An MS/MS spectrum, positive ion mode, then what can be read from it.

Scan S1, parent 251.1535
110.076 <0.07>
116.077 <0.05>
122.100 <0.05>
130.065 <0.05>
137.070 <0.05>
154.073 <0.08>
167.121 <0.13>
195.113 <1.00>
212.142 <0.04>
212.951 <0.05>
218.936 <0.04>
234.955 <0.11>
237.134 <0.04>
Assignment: Ion formula probably C12H19N4O2+. A better scan would help confirm this. (p = 0.71). Retention time: 0.7 min.
Ranked candidates for C12H18N4O2 [M+H]+: Cyclo(histidyl-leucyl), CC(C)CC1NC(=O)C(Cc2cnc[nH]2)NC1=O, p=0.23; something else, p=0.77
Peaks: m/z 130.065 C9H8N+; m/z 137.070 C7H9N2O+; m/z 195.113 C10H15N2O2+ (loss of C2H4N2); m/z 237.134 C11H17N4O2+ (loss of CH2)

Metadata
Species: Pseudomonas aeruginosa
Instrument: microTOF LC
Preparation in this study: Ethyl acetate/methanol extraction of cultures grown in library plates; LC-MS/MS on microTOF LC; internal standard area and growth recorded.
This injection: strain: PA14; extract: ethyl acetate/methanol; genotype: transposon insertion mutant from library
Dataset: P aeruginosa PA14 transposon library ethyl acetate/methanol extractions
